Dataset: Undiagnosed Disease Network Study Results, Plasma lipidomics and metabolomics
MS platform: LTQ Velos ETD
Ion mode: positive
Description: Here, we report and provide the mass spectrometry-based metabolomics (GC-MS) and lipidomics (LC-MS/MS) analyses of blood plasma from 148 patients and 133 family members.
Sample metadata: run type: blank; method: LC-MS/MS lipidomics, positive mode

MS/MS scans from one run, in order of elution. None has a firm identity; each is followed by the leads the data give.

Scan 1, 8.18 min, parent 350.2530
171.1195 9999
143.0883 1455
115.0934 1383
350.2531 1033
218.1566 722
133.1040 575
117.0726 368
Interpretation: Formula candidates: C21H36NOS+ 0.35. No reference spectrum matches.

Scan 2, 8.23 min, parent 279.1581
149.0229 9999 C8H5O3+
220.9703 924
Interpretation: C16H23O4+; most likely C16H22O4 as [M+H]+. No structure assigned. Likely class: Benzene and substituted derivatives.
Ranked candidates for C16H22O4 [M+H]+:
- Dibutyl phthalate, CCCCOC(=O)c1ccccc1C(=O)OCCCC: 0.30
- Diisobutyl phthalate, CC(C)COC(=O)c1ccccc1C(=O)OCC(C)C: 0.11
- MEHP, CCCCC(CC)COC(=O)c1ccccc1C(=O)O: 0.08
- Octyl hydrogen phthalate, CCCCCCCCOC(=O)c1ccccc1C(=O)O: 0.05
- none of these: 0.46

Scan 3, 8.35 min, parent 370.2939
123.0675 9999 C7H9NO+•
154.1556 3759
199.1600 2951
98.0972 1010 C6H12N+
339.2204 989
135.1273 705
217.1482 522
203.1659 468
273.2274 440
243.2783 358
175.2273 345
353.3782 309
Interpretation: Ion formula probably C21H40NO4+. This scan alone may not settle the call.

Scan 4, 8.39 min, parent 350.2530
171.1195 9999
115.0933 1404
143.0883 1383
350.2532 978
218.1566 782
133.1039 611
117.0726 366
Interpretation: Formula candidates: C21H36NOS+ 0.35. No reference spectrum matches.

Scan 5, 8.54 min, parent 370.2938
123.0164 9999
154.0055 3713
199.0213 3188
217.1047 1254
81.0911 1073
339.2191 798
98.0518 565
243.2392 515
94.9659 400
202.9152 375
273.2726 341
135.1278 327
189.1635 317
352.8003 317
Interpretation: Ion formula probably C21H40NO4+. This scan alone may not settle the call. Much of the strong signal is not assigned to this ion.

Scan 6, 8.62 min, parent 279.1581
149.0230 9999 C8H5O3+
220.9700 912
Interpretation: C16H23O4+; most likely C16H22O4 as [M+H]+. No structure assigned. Likely class: Benzene and substituted derivatives.
Ranked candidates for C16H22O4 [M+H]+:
- Diisobutyl phthalate, CC(C)COC(=O)c1ccccc1C(=O)OCC(C)C: 0.30
- Dibutyl phthalate, CCCCOC(=O)c1ccccc1C(=O)OCCCC: 0.06
- Octyl hydrogen phthalate, CCCCCCCCOC(=O)c1ccccc1C(=O)O: 0.06
- none of these: 0.58

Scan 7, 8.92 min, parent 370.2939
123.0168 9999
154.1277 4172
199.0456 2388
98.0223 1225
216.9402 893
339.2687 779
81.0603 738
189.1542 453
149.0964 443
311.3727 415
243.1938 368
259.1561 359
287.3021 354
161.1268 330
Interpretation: Ion formula probably C21H40NO4+. This scan alone may not settle the call. Much of the strong signal is not assigned to this ion.

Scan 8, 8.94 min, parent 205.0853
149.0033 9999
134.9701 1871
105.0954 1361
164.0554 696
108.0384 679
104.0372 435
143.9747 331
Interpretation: Ion formula probably C12H13O3+. This scan alone may not settle the call. Much of the strong signal is not assigned to this ion.

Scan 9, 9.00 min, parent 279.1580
149.0229 9999 C8H5O3+
220.9704 594
Interpretation: C16H23O4+; most likely C16H22O4 as [M+H]+. No structure assigned. Likely class: Benzene and substituted derivatives.
Ranked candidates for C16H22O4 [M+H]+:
- Dibutyl phthalate, CCCCOC(=O)c1ccccc1C(=O)OCCCC: 0.30
- Diisobutyl phthalate, CC(C)COC(=O)c1ccccc1C(=O)OCC(C)C: 0.11
- MEHP, CCCCC(CC)COC(=O)c1ccccc1C(=O)O: 0.08
- Octyl hydrogen phthalate, CCCCCCCCOC(=O)c1ccccc1C(=O)O: 0.05
- none of these: 0.46

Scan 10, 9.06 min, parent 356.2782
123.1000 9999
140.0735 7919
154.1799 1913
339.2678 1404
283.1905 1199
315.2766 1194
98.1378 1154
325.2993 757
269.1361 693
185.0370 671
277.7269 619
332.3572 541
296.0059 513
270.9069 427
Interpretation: Ion formula probably C20H38NO4+. Much of the strong signal is not assigned to this ion.

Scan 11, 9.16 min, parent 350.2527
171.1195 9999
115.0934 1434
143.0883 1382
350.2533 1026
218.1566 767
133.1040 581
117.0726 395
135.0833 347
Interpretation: Formula candidates: C21H36NOS+ 0.33. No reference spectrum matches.

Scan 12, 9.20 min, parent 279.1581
149.0229 9999 C8H5O3+
220.9706 885
Interpretation: C16H23O4+; most likely C16H22O4 as [M+H]+. No structure assigned. Likely class: Benzene and substituted derivatives.
Ranked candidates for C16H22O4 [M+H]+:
- Diisobutyl phthalate, CC(C)COC(=O)c1ccccc1C(=O)OCC(C)C: 0.30
- Dibutyl phthalate, CCCCOC(=O)c1ccccc1C(=O)OCCCC: 0.06
- Octyl hydrogen phthalate, CCCCCCCCOC(=O)c1ccccc1C(=O)O: 0.06
- none of these: 0.58

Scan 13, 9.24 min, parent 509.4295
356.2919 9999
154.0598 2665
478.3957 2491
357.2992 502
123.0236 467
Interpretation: Formula candidates: C30H57N2O4+ 0.38. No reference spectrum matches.

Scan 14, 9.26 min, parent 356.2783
123.0137 9999
140.0620 8388 C11H8+•
154.1706 3847
338.2458 1311 C20H34O4+•
325.2394 979 C19H33O4+ loss of CH5N
297.1049 932
249.1850 928
81.0926 883
199.0329 860
181.0646 846
298.0466 836
268.2150 819
339.3253 505
182.2046 479
Interpretation: Ion formula probably C20H38NO4+. This scan alone may not settle the call.

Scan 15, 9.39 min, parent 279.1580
149.0229 9999 C8H5O3+
220.9705 796
Interpretation: C16H23O4+; most likely C16H22O4 as [M+H]+. No structure assigned. Likely class: Benzene and substituted derivatives.
Ranked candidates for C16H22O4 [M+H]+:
- Octyl hydrogen phthalate, CCCCCCCCOC(=O)c1ccccc1C(=O)O: 0.30
- Diisobutyl phthalate, CC(C)COC(=O)c1ccccc1C(=O)OCC(C)C: 0.06
- Dibutyl phthalate, CCCCOC(=O)c1ccccc1C(=O)OCCCC: 0.06
- none of these: 0.58

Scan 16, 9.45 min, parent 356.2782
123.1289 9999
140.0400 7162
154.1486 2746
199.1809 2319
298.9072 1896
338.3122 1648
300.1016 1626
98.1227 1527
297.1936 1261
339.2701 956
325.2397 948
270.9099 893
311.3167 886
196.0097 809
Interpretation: Ion formula probably C20H38NO4+. This scan alone may not settle the call. Much of the strong signal is not assigned to this ion.

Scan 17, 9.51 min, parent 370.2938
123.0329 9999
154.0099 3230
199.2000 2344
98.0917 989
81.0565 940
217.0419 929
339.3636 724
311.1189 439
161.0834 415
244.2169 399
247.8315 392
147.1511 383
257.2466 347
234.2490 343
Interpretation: Ion formula probably C21H40NO4+. This scan alone may not settle the call.

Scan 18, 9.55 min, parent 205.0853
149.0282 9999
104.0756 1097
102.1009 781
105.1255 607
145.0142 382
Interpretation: Ion formula probably C12H13O3+. Much of the strong signal is not assigned to this ion.

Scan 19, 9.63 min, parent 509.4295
356.2805 9999 C20H38NO4+
154.0966 3175
478.3867 2833 C29H52NO4+ loss of CH5N
357.2084 395
123.1008 336
Interpretation: Ion formula probably C30H57N2O4+. This scan alone may not settle the call.
Ranked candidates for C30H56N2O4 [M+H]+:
- Bis(1,2,2,6,6-pentamethyl-4-piperidyl) sebacate, CN1C(C)(C)CC(OC(=O)CCCCCCCCC(=O)OC2CC(C)(C)N(C)C(C)(C)C2)CC1(C)C: 0.32
- bis(1,2,2,5,5-pentamethylpiperidin-4-yl) decanedioate, CN1CC(C)(C)C(OC(=O)CCCCCCCCC(=O)OC2CC(C)(C)N(C)CC2(C)C)CC1(C)C: 0.05
- CN1C(OC(=O)C(CCCCCCCC(=O)O)C2CCC(C)(C)C(C)(C)N2C)CCC(C)(C)C1(C)C: 0.04
- CN1CCC(OC(=O)C(CCCCCCCC(=O)O)C2CCN(C)C(C)(C)C2(C)C)C(C)(C)C1(C)C: 0.03
- none of these: 0.56

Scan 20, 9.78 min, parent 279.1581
149.0229 9999 C8H5O3+
220.9697 920
Interpretation: C16H23O4+; most likely C16H22O4 as [M+H]+. No structure assigned. Likely class: Benzene and substituted derivatives.
Ranked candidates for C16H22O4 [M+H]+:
- Dibutyl phthalate, CCCCOC(=O)c1ccccc1C(=O)OCCCC: 0.30
- Diisobutyl phthalate, CC(C)COC(=O)c1ccccc1C(=O)OCC(C)C: 0.11
- MEHP, CCCCC(CC)COC(=O)c1ccccc1C(=O)O: 0.08
- Octyl hydrogen phthalate, CCCCCCCCOC(=O)c1ccccc1C(=O)O: 0.05
- none of these: 0.46

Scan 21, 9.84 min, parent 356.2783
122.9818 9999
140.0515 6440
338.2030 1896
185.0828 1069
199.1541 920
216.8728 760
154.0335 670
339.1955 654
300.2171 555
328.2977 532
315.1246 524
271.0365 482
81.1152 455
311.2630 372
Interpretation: Ion formula probably C20H38NO4+. This scan alone may not settle the call. Much of the strong signal is not assigned to this ion.

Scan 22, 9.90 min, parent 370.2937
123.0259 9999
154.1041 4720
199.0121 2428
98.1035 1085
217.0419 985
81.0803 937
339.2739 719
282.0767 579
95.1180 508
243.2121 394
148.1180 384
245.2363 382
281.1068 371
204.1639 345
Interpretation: Ion formula probably C21H40NO4+. This scan alone may not settle the call. Much of the strong signal is not assigned to this ion.

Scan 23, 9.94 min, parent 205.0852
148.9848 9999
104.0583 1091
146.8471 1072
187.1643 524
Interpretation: Ion formula probably C12H13O3+. This scan alone may not settle the call. Much of the strong signal is not assigned to this ion.

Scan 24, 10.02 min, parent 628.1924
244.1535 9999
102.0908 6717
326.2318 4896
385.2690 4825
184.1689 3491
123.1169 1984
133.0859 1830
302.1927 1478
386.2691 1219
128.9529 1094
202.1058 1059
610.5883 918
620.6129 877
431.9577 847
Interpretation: Likely siloxane background ion. This scan alone may not settle the call.

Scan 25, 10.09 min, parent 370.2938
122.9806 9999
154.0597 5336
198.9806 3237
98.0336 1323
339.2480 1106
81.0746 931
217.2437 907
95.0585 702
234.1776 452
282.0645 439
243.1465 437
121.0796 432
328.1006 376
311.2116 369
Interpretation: Ion formula probably C21H40NO4+. This scan alone may not settle the call. Much of the strong signal is not assigned to this ion.

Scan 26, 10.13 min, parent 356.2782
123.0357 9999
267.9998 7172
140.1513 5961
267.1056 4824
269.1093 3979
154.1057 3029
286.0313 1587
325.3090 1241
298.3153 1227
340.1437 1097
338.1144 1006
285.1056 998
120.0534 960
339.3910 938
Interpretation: Ion formula probably C20H38NO4+. This scan alone may not settle the call. Much of the strong signal is not assigned to this ion.

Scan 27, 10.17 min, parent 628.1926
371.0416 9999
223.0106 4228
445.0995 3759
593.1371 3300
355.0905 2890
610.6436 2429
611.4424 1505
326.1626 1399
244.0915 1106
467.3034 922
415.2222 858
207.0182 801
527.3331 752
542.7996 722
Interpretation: Likely siloxane background ion. This scan alone may not settle the call.

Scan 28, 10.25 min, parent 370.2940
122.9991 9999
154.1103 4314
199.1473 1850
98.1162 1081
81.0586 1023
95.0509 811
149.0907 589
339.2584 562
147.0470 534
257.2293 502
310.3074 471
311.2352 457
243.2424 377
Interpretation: Ion formula probably C21H40NO4+. This scan alone may not settle the call. Much of the strong signal is not assigned to this ion.

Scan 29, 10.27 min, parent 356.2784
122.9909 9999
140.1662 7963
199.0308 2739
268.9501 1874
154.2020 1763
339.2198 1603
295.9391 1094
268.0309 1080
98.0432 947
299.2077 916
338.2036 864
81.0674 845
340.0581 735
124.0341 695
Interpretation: Ion formula probably C20H38NO4+. This scan alone may not settle the call. Much of the strong signal is not assigned to this ion.
